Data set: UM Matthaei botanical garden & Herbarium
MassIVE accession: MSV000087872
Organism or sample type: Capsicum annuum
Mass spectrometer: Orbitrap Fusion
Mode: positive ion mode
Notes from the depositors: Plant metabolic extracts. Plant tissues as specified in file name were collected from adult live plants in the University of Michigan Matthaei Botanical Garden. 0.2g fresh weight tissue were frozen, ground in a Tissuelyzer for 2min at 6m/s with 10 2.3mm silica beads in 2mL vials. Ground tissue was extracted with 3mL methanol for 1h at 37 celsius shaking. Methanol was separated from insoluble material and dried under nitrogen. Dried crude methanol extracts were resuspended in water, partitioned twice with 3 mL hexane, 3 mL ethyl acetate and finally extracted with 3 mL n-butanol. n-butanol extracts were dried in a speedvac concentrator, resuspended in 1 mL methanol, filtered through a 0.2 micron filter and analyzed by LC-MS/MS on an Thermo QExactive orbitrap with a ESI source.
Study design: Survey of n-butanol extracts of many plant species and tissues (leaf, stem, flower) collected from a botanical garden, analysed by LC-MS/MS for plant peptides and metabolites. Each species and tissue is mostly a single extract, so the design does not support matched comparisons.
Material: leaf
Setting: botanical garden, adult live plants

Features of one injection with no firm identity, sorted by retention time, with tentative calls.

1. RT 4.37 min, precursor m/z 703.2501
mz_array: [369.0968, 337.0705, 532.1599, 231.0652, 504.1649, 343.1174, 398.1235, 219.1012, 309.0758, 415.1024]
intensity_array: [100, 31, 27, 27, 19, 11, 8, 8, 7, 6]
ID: Tentative formulas, best first: C37H39N2O12+, score 0.74. The first would be C37H38N2O12 as [M+H]+. If C37H39N2O12+: peaks explained: 532.1599 C29H26NO9+, 504.1649 C28H26NO8+, 415.1024 C21H19O9+, 398.1235 C21H20NO7+, 369.0968 C20H17O7+, 343.1174 C19H19O6+, 337.0705 C19H13O6+, 309.0758 C18H13O5+, 231.0652 C13H11O4+, 219.1012 C13H15O3+. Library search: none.

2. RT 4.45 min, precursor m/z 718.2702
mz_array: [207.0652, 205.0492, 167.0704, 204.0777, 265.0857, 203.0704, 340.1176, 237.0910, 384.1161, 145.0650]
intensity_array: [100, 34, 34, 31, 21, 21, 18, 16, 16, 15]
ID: Likely formula C38H40N2O12 ([M+H]+, ion C38H41N2O12+). What was isolated is the M+1 isotope of that ion.

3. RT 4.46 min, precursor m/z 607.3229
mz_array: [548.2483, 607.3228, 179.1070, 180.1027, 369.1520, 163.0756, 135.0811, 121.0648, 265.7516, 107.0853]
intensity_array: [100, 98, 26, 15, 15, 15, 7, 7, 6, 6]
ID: By mass alone: 121.0648 C8H9O+, 107.0853 C8H11+. No formula scored well. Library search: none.

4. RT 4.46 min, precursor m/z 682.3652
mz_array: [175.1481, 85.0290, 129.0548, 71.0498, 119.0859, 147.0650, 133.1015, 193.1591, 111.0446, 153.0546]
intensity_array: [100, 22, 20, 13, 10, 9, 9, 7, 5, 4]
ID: By mass alone: 147.0650 C6H11O4+, 133.1015 C10H13+, 129.0548 C6H9O3+, 119.0859 C9H11+. No formula scored well. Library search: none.

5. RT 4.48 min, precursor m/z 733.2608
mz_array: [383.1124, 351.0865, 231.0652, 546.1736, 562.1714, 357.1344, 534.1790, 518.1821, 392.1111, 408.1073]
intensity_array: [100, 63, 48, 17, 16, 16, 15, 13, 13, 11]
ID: Tentative formulas, best first: C38H41N2O13+, score 0.27. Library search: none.

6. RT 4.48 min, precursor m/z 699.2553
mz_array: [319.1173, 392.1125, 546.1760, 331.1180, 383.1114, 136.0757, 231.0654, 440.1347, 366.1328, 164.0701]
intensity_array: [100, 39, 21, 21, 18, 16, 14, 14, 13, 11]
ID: Likely formula C38H38N2O11 ([M+H]+, ion C38H39N2O11+). A better scan would help confirm this.
Fragment ions: m/z 136.0757 C8H10NO+ | m/z 164.0701 C9H10NO2+ | m/z 231.0654 C13H11O4+ | m/z 319.1173 C17H19O6+ | m/z 331.1180 C18H19O6+ | m/z 366.1328 C21H20NO5+ | m/z 392.1125 C22H18NO6+ | m/z 440.1347 C23H22NO8+ | m/z 546.1760 C30H28NO9+ (C8H11NO2 lost)

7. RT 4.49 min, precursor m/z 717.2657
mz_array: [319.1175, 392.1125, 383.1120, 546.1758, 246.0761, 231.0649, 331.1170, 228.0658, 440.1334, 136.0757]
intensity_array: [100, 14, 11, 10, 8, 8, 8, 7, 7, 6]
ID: Likely formula C38H40N2O12 ([M+H]+, ion C38H41N2O12+). A better scan would help confirm this.
Possible structures for C38H40N2O12 [M+H]+ (probability): COc1cc(C2c3c(cc(OC)c(O)c3OC)C=C(C(=O)NCC(O)c3ccc(O)cc3)C2C(=O)NCC(O)c2ccc(O)cc2)cc(OC)c1O (in silico) (16%) | none of these (84%)
Fragment ions: m/z 136.0757 C8H10NO+ | m/z 228.0658 C13H10NO3+ | m/z 231.0649 C13H11O4+ | m/z 246.0761 C13H12NO4+ | m/z 319.1175 C17H19O6+ | m/z 331.1170 C18H19O6+ | m/z 383.1120 C21H19O7+ | m/z 392.1125 C22H18NO6+ | m/z 440.1334 C23H22NO8+ | m/z 546.1758 C30H28NO9+ (C8H13NO3 lost)

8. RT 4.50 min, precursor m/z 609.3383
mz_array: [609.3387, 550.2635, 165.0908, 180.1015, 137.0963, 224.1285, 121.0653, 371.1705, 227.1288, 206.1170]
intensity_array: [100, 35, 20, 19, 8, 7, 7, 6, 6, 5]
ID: By mass alone: 137.0963 C9H13O+, 121.0653 C8H9O+. No formula scored well. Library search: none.

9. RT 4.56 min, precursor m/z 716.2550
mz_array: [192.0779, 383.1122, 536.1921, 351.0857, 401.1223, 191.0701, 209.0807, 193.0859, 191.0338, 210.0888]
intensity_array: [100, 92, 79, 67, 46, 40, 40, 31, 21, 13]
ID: Neutral losses: C6H12O6 to 536.1921. Tentative formulas, best first: C35H42NO15+, score 0.62. If C35H42NO15+: fragment formulas: 536.1921 C29H30NO9+, 401.1223 C21H21O8+, 383.1122 C21H19O7+, 351.0857 C20H15O6+, 209.0807 C11H13O4+, 193.0859 C11H13O3+, 191.0701 C11H11O3+, 191.0338 C10H7O4+. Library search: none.

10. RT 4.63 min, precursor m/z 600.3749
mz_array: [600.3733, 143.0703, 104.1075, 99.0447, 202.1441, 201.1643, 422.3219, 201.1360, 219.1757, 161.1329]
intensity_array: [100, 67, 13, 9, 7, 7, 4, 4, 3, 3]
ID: By mass alone: 143.0703 C7H11O3+, 104.1075 C5H14NO+. Commonly read as 104.1075 (choline), though other structures fit. Tentative formulas, best first: C31H54NO10+, score 0.49. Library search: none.

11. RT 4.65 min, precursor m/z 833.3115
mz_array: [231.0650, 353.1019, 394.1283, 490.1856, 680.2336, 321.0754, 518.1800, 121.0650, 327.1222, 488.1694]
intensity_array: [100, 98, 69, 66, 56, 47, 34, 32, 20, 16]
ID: Tentative composition C39H52NaO18+. What was isolated is the M+2 isotope of that ion.

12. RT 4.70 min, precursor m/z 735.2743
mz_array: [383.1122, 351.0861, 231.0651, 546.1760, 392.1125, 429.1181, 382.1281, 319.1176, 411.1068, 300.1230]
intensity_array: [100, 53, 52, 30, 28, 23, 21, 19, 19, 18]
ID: Tentative composition C38H43N2O13+. Another ion of the same compound would help confirm this.
Fragment ions: m/z 231.0651 C13H11O4+ | m/z 300.1230 C17H18NO4+ | m/z 319.1176 C17H19O6+ | m/z 351.0861 C20H15O6+ | m/z 382.1281 C21H20NO6+ | m/z 383.1122 C21H19O7+ | m/z 392.1125 C22H18NO6+ | m/z 411.1068 C22H19O8+ | m/z 429.1181 C22H21O9+ | m/z 546.1760 C30H28NO9+ (C8H15NO4 lost)

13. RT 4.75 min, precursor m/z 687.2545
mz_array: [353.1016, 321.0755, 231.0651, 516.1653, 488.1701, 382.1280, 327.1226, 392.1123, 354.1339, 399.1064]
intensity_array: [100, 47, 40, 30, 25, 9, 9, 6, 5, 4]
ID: Tentative formulas, best first: C37H39N2O11+, score 0.53. The first would be C37H38N2O11 as [M+H]+. If C37H39N2O11+: assigned ions: 516.1653 C29H26NO8+, 488.1701 C28H26NO7+, 392.1123 C22H18NO6+, 382.1280 C21H20NO6+, 354.1339 C20H20NO5+, 353.1016 C20H17O6+, 327.1226 C19H19O5+, 321.0755 C19H13O5+, 231.0651 C13H11O4+. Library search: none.

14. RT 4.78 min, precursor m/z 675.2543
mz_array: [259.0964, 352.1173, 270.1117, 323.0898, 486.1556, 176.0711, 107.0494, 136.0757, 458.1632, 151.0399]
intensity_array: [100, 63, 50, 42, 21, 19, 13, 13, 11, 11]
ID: Tentative composition C36H39N2O11+. Another ion of the same compound would help confirm this.
Fragment ions: m/z 107.0494 C7H7O+ | m/z 136.0757 C8H10NO+ | m/z 151.0399 C8H7O3+ | m/z 176.0711 C10H10NO2+ | m/z 259.0964 C15H15O4+ | m/z 270.1117 C16H16NO3+ | m/z 352.1173 C20H18NO5+ | m/z 486.1556 C28H24NO7+ (C8H15NO4 lost)

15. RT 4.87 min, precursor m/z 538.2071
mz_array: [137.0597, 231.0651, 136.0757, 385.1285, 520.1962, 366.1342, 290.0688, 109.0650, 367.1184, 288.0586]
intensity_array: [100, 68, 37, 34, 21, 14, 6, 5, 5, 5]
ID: Tentative composition C29H32NO9+.
Fragment ions: m/z 109.0650 C7H9O+ | m/z 136.0757 C8H10NO+ | m/z 137.0597 C8H9O2+ | m/z 231.0651 C13H11O4+ | m/z 366.1342 C21H20NO5+ (C8H12O4 lost) | m/z 367.1184 C21H19O6+ (C8H13NO3 lost) | m/z 385.1285 C21H21O7+ (C8H11NO2 lost) | m/z 520.1962 C29H30NO8+ (H2O lost)

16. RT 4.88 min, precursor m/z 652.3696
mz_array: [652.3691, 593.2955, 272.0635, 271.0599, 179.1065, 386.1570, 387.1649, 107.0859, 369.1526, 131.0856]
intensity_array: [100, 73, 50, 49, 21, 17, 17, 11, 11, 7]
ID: Tentative composition C33H51N5NaO7+. Another ion of the same compound would help confirm this.
Fragment ions: m/z 107.0859 C8H11+ | m/z 131.0856 C10H11+ | m/z 179.1065 C11H15O2+ | m/z 369.1526 C17H22N4NaO4+ | m/z 386.1570 C19H25NNaO6+ | m/z 387.1649 C17H24N4NaO5+ | m/z 593.2955 C30H42N4NaO7+ (C3H9N lost) | m/z 652.3691 C33H51N5NaO7+ precursor

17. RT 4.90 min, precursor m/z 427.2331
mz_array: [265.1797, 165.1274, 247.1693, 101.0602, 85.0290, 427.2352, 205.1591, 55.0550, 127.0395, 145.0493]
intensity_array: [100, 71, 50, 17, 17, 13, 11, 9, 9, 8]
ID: Likely formula C22H34O8 ([M+H]+, ion C22H35O8+).
Fragment ions: m/z 55.0550 C4H7+ | m/z 85.0290 C4H5O2+ | m/z 101.0602 C5H9O2+ | m/z 127.0395 C6H7O3+ | m/z 145.0493 C6H9O4+ | m/z 165.1274 C11H17O+ | m/z 205.1591 C14H21O+ | m/z 247.1693 C16H23O2+ (C6H12O6 lost) | m/z 265.1797 C16H25O3+ (C6H10O5 lost) | m/z 427.2352 C22H35O8+ precursor

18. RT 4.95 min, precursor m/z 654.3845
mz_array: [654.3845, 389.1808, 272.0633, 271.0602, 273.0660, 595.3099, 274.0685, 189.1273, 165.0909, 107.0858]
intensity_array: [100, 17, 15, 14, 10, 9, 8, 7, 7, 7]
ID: Neutral losses: C3H9N to 595.3099. By mass alone: 107.0858 C8H11+. No formula scored well. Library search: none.

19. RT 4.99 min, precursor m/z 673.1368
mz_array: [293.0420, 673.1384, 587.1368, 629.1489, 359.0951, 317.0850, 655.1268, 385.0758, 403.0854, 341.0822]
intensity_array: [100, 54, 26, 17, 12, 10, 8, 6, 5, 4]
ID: Tentatively Malonylapiin, O=C(O)CC(=O)OCC1OC(Oc2cc(O)c3c(=O)cc(-c4ccc(O)cc4)oc3c2)C(OC2OCC(O)(CO)C2O)C(O)C1O or a related isomer (C29H30O17, [M+Na]+). Likely class: Flavonoids.
Possible structures for C29H30O17 [M+Na]+ (probability): Malonylapiin, O=C(O)CC(=O)OCC1OC(Oc2cc(O)c3c(=O)cc(-c4ccc(O)cc4)oc3c2)C(OC2OCC(O)(CO)C2O)C(O)C1O (11%) | none of these (89%)
Fragment ions: m/z 293.0420 C15H10NaO5+ | m/z 317.0850 C11H18NaO9+ | m/z 359.0951 C13H20NaO10+ | m/z 385.0758 C16H17O11+ | m/z 403.0854 C14H20NaO12+ | m/z 587.1368 C26H28NaO14+ (C3H2O3 lost) | m/z 629.1489 C28H30NaO15+ (CO2 lost) | m/z 655.1268 C29H28NaO16+ (H2O lost) | m/z 673.1384 C29H30NaO17+ precursor

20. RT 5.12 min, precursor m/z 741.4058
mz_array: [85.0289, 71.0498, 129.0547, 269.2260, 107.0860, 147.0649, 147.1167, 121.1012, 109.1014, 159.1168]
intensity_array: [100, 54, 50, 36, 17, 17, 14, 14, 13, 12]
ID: Likely formula C38H60O14 ([M+H]+, ion C38H61O14+).
Fragment ions: m/z 71.0498 C4H7O+ | m/z 85.0289 C4H5O2+ | m/z 107.0860 C8H11+ | m/z 109.1014 C8H13+ | m/z 121.1012 C9H13+ | m/z 129.0547 C6H9O3+ | m/z 147.0649 C6H11O4+ | m/z 147.1167 C11H15+ | m/z 159.1168 C12H15+ | m/z 269.2260 C20H29+

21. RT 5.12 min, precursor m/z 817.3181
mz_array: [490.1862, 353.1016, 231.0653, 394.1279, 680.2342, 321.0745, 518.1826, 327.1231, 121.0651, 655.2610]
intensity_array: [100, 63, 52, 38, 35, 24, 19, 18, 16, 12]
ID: By mass alone: 121.0651 C8H9O+. No formula scored well. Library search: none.

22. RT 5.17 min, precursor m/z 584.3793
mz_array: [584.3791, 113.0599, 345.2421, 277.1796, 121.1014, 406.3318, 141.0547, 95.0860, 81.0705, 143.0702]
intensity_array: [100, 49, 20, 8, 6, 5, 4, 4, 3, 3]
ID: Tentative formulas, best first: C31H54NO9+, score 0.80. If C31H54NO9+: assigned ions: 406.3318 C25H44NO3+, 345.2421 C22H33O3+, 277.1796 C17H25O3+, 143.0702 C7H11O3+, 141.0547 C7H9O3+, 121.1014 C9H13+, 113.0599 C6H9O2+, 95.0860 C7H11+, 81.0705 C6H9+. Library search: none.

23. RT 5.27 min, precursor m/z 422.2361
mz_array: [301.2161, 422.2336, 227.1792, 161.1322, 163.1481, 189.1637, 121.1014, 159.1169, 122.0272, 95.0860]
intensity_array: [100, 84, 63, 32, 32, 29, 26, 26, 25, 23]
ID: Tentative formulas, best first: C23H36NO4S+, score 0.88. The first would be C23H35NO4S as [M+H]+. If C23H36NO4S+: main product ions: 301.2161 C20H29O2+, 227.1792 C17H23+, 189.1637 C14H21+, 163.1481 C12H19+, 161.1322 C12H17+, 159.1169 C12H15+, 122.0272 C3H8NO2S+, 121.1014 C9H13+, 95.0860 C7H11+. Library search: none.

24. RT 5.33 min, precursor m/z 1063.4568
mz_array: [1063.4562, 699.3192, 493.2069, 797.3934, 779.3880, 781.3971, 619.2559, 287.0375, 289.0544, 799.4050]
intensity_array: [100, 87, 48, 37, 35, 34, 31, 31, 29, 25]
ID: Likely formula C47H76O25 ([M+Na]+, ion C47H76NaO25+). Another ion of the same compound would help confirm this.
Fragment ions: m/z 287.0375 C9H12NaO9+ | m/z 493.2069 C25H33O10+ | m/z 619.2559 C26H44NaO15+ | m/z 699.3192 C32H52NaO15+ | m/z 779.3880 C31H64NaO20+ | m/z 781.3971 C38H62NaO15+ | m/z 797.3934 C38H62NaO16+ | m/z 1063.4562 C47H76NaO25+ precursor

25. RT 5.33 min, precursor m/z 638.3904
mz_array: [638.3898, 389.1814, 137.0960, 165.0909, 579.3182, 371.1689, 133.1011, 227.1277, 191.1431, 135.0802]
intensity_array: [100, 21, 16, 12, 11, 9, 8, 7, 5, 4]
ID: Neutral losses: C3H9N to 579.3182. Tentative formulas, best first: C34H56NO10+, score 0.63. If C34H56NO10+: main product ions: 579.3182 C31H47O10+, 389.1814 C18H29O9+, 227.1277 C12H19O4+, 191.1431 C13H19O+, 165.0909 C10H13O2+, 137.0960 C9H13O+, 135.0802 C9H11O+, 133.1011 C10H13+. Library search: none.

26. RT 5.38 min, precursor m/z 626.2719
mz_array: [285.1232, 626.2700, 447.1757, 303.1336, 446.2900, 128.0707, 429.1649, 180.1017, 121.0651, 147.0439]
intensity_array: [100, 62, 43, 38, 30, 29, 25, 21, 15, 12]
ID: By mass alone: 128.0707 C6H10NO2+, 121.0651 C8H9O+. No formula scored well. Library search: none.

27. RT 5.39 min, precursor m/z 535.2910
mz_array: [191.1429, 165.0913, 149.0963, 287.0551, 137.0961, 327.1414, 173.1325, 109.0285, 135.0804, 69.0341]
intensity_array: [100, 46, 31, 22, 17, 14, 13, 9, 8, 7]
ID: Tentative composition C29H43O9+. A better scan would help confirm this.
Possible structures for C29H42O9 [M+H]+ (probability): Micrandilactone C, CC1=CC(C(O)C(C)C2CC(O)C3(O)C4CCC5C(C)(C)OC6CC(=O)OC65CC4(O)CCC23C)OC1=O (6%) | CC1OC(=O)C(C)C1CC(=O)C(C)(O)C1CCC2(O)C3=CC(=O)C4CC(O)C(O)CC4(C)C3CC(O)C12C (4%) | none of these (90%)
Fragment ions: m/z 69.0341 C4H5O+ | m/z 109.0285 C6H5O2+ | m/z 135.0804 C9H11O+ | m/z 137.0961 C9H13O+ | m/z 149.0963 C10H13O+ | m/z 165.0913 C10H13O2+ | m/z 173.1325 C13H17+ | m/z 191.1429 C13H19O+ | m/z 287.0551 C15H11O6+

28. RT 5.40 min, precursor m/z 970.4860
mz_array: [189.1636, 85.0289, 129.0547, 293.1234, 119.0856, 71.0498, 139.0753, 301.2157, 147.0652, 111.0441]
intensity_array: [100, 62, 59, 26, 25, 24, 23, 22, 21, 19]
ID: Tentative composition C44H76NO22+. Another ion of the same compound would help confirm this.
Fragment ions: m/z 71.0498 C4H7O+ | m/z 85.0289 C4H5O2+ | m/z 111.0441 C6H7O2+ | m/z 119.0856 C9H11+ | m/z 129.0547 C6H9O3+ | m/z 139.0753 C8H11O2+ | m/z 147.0652 C6H11O4+ | m/z 189.1636 C14H21+ | m/z 293.1234 C12H21O8+ | m/z 301.2157 C20H29O2+

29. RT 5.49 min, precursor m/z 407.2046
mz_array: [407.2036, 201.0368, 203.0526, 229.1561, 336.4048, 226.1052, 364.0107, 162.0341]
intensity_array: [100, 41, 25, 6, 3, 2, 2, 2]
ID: Tentative formulas, best first: C20H32NaO7+, score 0.09. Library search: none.

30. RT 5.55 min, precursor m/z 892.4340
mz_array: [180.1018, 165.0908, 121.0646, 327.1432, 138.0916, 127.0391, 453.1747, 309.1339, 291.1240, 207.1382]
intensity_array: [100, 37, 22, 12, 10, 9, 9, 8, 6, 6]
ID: By mass alone: 138.0916 C8H12NO+, 127.0391 C6H7O3+, 121.0646 C8H9O+. No formula scored well. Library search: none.

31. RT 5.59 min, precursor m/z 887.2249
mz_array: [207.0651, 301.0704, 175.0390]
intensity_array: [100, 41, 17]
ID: Ion formula C41H43O22+; adduct and structure open. Likely class: Flavonoids. A better scan would help confirm this.
Fragment ions: m/z 175.0390 C10H7O3+ | m/z 207.0651 C11H11O4+ | m/z 301.0704 C16H13O6+

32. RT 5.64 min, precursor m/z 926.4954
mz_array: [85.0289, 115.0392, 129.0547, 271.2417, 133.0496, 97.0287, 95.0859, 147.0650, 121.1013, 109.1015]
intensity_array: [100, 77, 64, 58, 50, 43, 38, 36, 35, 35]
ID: By mass alone: 147.0650 C6H11O4+, 133.0496 C5H9O4+, 129.0547 C6H9O3+, 121.1013 C9H13+, 115.0392 C5H7O3+, 109.1015 C8H13+, 97.0287 C5H5O2+, 95.0859 C7H11+, 85.0289 C4H5O2+. No formula scored well. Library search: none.

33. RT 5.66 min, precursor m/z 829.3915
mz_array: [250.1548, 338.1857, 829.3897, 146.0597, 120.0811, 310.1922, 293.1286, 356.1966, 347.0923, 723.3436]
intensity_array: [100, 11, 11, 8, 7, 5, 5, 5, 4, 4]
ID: By mass alone: 146.0597 C9H8NO+, 120.0811 C8H10N+. No formula scored well. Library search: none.

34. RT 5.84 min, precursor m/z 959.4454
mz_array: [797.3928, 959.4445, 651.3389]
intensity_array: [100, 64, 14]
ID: Tentative composition C44H72NaO21+.
Fragment ions: m/z 651.3389 C34H51O12+ | m/z 797.3928 C38H62NaO16+ (C6H10O5 lost) | m/z 959.4445 C44H72NaO21+ precursor
